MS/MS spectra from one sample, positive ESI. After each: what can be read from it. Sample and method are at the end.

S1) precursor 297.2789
81.0707, 9 "C6H9+" | 83.0862, 11 "C6H11+" | 95.0865, 9 | 97.0655, 7 "C6H9O+" | 97.1025, 12 | 109.1017, 10 "C8H13+" |
111.0808, 9 "C7H11O+" | 111.1159, 9 "C8H15+" | 121.1014, 22 "C9H13+" | 125.0963, 7 "C8H13O+" | 135.1162, 11 "C10H15+" | 139.1107, 6 |
149.1331, 11 "C11H17+" | 153.1271, 8 "C10H17O+" | 165.1662, 8 | 167.1452, 6 | 213.1826, 7 | 247.2415, 66 "C18H31+" |
248.2447, 14 | 265.2524, 100 "C18H33O+" | 266.2555, 11 | 297.2790, 84 "C19H37O2+ (precursor)"
Assignment: Likely the lipid FA 18:1 methyl ester (C19H36O2, [M+H]+). RT 577 s.

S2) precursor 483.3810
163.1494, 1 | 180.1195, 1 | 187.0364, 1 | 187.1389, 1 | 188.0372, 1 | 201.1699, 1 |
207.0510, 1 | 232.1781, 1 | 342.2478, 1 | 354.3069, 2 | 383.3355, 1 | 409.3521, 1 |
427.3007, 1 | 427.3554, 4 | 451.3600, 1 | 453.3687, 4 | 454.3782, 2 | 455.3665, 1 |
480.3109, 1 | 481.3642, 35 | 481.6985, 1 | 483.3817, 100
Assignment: Ion formula probably C30H52NaO3+. This scan alone may not settle the call. RT 578 s.

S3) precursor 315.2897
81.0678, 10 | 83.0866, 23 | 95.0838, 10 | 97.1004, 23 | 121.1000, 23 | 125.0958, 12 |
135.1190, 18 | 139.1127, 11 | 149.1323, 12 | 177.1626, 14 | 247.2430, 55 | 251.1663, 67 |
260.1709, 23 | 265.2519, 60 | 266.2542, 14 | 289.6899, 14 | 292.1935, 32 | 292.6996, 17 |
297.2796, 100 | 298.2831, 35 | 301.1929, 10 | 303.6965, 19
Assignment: Ion formula probably C19H39O3+. This ion alone may not settle the call. RT 578 s.

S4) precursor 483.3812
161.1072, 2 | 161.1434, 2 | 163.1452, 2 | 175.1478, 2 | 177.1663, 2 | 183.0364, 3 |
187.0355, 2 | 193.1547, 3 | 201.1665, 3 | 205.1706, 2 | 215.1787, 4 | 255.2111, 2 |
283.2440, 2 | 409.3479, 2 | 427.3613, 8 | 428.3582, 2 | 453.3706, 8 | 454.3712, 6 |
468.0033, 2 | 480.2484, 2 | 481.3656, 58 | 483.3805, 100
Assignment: Ion formula probably C30H52NaO3+. RT 579 s.

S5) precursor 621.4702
133.1013, 1 "C10H13+" | 147.1161, 1 "C11H15+" | 207.1802, 1 | 228.9131, 1 | 289.1676, 1 | 307.2214, 1 |
308.2294, 1 | 321.2280, 1 | 331.9509, 1 | 337.2355, 13 "C18H34NaO4+" | 338.2243, 1 | 443.1792, 1 |
540.0038, 1 | 604.4798, 1 | 618.4713, 1 | 619.3646, 1 | 619.4405, 1 | 619.4818, 1 |
621.4702, 100 "C35H66NaO7+ (precursor)"
Assignment: Ion formula probably C35H66NaO7+. RT 580 s.

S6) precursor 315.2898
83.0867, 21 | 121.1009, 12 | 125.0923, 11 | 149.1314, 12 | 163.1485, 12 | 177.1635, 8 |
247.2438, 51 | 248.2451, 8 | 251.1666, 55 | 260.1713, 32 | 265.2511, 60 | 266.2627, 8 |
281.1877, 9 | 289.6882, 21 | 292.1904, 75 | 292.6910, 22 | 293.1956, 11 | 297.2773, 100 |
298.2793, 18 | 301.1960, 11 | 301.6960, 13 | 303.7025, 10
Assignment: C19H39O3+; most likely C19H38O3 as [M+H]+. No structure assigned. Some main peaks are unassigned, so the spectrum may be mixed. RT 580 s.

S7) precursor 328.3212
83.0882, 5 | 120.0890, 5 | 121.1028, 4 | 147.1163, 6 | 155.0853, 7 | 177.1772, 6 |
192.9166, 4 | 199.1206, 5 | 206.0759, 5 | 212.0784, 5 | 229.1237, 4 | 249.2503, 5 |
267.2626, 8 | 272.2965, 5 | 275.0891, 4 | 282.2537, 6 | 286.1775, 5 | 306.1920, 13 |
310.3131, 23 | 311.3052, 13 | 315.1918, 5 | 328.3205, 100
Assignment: Ion formula probably C20H42NO2+. RT 581 s.

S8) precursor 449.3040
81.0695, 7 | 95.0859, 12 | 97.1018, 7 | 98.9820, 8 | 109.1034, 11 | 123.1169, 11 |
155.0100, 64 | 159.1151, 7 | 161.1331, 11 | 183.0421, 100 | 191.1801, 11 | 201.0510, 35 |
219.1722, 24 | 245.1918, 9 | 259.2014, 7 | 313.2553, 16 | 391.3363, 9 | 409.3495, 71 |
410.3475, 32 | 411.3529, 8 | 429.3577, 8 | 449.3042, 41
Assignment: Low-mass fragments fit 123.1169 C9H15+, 97.1018 C7H13+, 95.0859 C7H11+, 81.0695 C6H9+. RT 581 s.

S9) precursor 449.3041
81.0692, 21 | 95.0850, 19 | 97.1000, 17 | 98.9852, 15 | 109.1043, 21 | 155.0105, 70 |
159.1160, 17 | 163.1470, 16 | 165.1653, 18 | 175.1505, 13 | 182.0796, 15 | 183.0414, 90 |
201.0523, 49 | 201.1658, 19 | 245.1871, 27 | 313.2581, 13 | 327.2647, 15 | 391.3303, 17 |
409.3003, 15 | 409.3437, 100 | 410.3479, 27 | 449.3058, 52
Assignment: Low-mass fragments fit 95.0850 C7H11+. RT 582 s.

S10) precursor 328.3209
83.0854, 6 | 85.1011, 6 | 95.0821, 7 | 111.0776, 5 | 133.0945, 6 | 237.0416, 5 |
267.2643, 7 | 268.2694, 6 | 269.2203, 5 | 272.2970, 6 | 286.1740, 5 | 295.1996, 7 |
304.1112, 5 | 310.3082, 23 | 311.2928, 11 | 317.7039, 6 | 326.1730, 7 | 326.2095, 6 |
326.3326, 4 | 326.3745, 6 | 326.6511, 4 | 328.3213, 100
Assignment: Ion formula C20H42NO2+; adduct and structure open. RT 583 s.

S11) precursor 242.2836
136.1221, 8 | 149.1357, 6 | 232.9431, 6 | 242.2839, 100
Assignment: Ion formula probably C16H36N+. RT 584 s.

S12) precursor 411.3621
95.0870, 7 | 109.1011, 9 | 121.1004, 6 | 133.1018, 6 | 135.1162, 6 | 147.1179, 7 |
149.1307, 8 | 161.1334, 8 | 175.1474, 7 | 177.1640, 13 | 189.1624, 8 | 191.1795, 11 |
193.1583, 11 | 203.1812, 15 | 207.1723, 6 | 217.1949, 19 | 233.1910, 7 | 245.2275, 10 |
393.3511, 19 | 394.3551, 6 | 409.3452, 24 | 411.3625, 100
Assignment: C29H47O+; most likely C29H46O as [M+H]+. No structure assigned. RT 585 s.

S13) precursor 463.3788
149.0976, 4 | 162.0638, 2 | 163.1111, 5 "C11H15O+" | 165.0908, 51 "C10H13O2+" | 166.0940, 5 | 175.1129, 3 |
177.0911, 5 "C11H13O2+" | 189.0897, 4 | 191.1043, 9 | 199.1142, 2 | 203.1074, 3 | 205.1218, 16 "C13H17O2+" |
206.1277, 2 | 219.1405, 3 | 231.1385, 3 | 287.2017, 2 | 345.2781, 2 | 427.2765, 2 |
427.3563, 100 "C29H47O2+" | 428.3609, 34 | 429.3630, 5 | 445.3672, 9 "C29H49O3+"
Assignment: Tentatively Cc1c(C)c2c(c(C)c1O)CCC(C)(CCCC(C)CCCC(C)(O)CCCC(C)(C)O)O2 or a related isomer (C29H50O4, [M+H]+). RT 586 s.
Candidates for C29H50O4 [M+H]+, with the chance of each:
  Cc1c(C)c2c(c(C)c1O)CCC(C)(CCCC(C)CCCC(C)(O)CCCC(C)(C)O)O2: 37%
  CC1=C(C)C(=O)C(CCC(C)(O)CCCC(C)CCCC(C)CCCC(C)(C)O)=C(C)C1=O: 10%
  Cc1c(C)c2c(c(C)c1O)CCC(C)(CCCC(C)CC(O)CC(C)CCCC(C)(C)O)O2: 9%
  Cc1c(C)c2c(c(C)c1O)CC(O)C(C)(CCCC(C)CCCC(C)CCCC(C)CO)O2 (in silico): 4%
  something else: 40%

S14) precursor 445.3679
81.0717, 5 | 83.0863, 6 "C6H11+" | 97.1019, 6 "C7H13+" | 109.0974, 4 | 137.1322, 5 "C10H17+" | 149.0994, 6 |
149.1336, 4 | 155.0058, 20 | 163.1471, 4 | 165.0914, 78 "C10H13O2+" | 166.0896, 6 | 183.0479, 8 |
189.0907, 4 "C12H13O2+" | 191.1047, 5 | 201.0559, 5 | 205.1235, 11 | 231.1406, 7 | 233.1520, 7 |
412.3322, 3 | 427.2820, 4 | 427.3568, 100 "C29H47O2+" | 428.3617, 25
Assignment: Ion formula C29H49O3+; adduct and structure open. This scan alone may not settle the call. RT 587 s.

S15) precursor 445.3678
81.0704, 5 "C6H9+" | 83.0844, 8 | 139.0734, 4 | 149.0968, 4 | 151.0796, 4 | 155.0128, 6 |
165.0654, 5 | 165.0909, 55 "C10H13O2+" | 166.0947, 8 | 179.1034, 5 | 183.0231, 6 | 183.0426, 10 |
189.0918, 5 "C12H13O2+" | 201.0506, 4 | 204.1145, 5 | 205.1252, 8 | 219.1340, 4 | 301.2165, 4 "C20H29O2+" |
427.2798, 6 | 427.3577, 100 "C29H47O2+" | 428.3618, 12 | 442.3591, 5
Assignment: C29H49O3+; most likely C29H48O3 as [M+H]+. No structure assigned. RT 587 s.

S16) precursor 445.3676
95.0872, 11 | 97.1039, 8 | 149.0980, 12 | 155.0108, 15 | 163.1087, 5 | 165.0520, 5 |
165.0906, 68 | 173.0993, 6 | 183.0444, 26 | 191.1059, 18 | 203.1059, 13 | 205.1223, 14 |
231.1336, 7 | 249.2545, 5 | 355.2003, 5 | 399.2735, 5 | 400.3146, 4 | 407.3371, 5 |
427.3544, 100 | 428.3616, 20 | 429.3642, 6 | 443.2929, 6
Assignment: Ion formula C29H49O3+; adduct and structure open. This scan alone may not settle the call. RT 589 s.

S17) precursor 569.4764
83.0849, 9 "C6H11+" | 97.1033, 15 | 109.0998, 9 | 111.1196, 10 | 135.1176, 15 "C10H15+" | 153.1263, 8 |
161.1330, 14 "C12H17+" | 179.1433, 9 "C12H19O+" | 217.1932, 14 | 235.2045, 29 | 236.2107, 10 | 245.2268, 14 "C18H29+" |
253.2161, 77 "C16H29O2+" | 254.2186, 10 | 263.2367, 23 "C18H31O+" | 271.2266, 98 "C16H31O3+" | 272.2305, 8 | 281.2469, 100 "C18H33O2+" |
282.2502, 15 | 298.3093, 16 | 299.2592, 49 | 300.2645, 11
Assignment: Ion formula probably C34H65O6+. RT 591 s.

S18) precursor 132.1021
86.0957, 100 "C5H12N+" | 88.0424, 15 | 97.0107, 11 | 102.9457, 7 | 109.0146, 9 | 111.0170, 7 |
115.9647, 7 | 120.0254, 11 | 132.1016, 58 "C6H14NO2+ (precursor)"
Assignment: Tentatively Leucine, CC(C)CC(N)C(=O)O or a related isomer (C6H13NO2, [M+H]+). This scan alone may not settle the call. RT 592 s.
Candidates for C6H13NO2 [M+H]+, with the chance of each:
  Leucine, CC(C)CC(N)C(=O)O: 58%
  Isoleucine, CCC(C)C(N)C(=O)O: 8%
  something else: 34%

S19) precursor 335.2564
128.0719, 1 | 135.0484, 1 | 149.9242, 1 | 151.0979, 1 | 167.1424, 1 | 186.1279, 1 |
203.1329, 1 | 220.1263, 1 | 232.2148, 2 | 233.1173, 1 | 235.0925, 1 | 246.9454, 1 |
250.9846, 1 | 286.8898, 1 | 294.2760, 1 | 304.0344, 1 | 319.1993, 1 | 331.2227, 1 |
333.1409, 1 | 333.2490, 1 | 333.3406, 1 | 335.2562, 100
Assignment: Ion formula probably C19H36NaO3+. This ion alone may not settle the call. RT 593 s.

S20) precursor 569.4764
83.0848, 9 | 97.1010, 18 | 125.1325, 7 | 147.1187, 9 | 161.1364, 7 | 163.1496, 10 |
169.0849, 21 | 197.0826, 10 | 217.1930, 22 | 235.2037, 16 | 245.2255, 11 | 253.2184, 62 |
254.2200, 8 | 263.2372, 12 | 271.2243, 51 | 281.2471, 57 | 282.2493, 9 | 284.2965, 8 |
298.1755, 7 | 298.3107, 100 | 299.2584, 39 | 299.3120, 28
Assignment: Low-mass fragments fit 125.1325 C9H17+, 97.1010 C7H13+. RT 593 s.

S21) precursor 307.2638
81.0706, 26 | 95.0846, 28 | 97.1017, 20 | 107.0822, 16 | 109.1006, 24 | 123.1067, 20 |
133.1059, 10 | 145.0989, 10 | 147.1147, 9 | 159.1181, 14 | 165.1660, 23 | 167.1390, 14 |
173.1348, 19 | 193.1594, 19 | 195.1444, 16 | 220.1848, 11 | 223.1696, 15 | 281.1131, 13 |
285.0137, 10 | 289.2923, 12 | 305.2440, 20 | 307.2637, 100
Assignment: Ion formula C20H35O2+; adduct and structure open. RT 593 s.

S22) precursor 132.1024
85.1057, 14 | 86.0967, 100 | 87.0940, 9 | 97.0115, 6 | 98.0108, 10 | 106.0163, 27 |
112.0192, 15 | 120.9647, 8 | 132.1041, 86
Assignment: Losses from the precursor: CH2O2 to 86.0967. Low-mass fragments fit 86.0967 C5H12N+. RT 594 s.

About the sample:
Source: Mus musculus
Instrument: maXis
Study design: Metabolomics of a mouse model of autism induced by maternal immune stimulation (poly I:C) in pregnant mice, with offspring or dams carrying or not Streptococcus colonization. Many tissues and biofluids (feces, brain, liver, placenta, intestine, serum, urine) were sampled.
Treatment: poly I:C, no Streptococcus
Material: cecum
Data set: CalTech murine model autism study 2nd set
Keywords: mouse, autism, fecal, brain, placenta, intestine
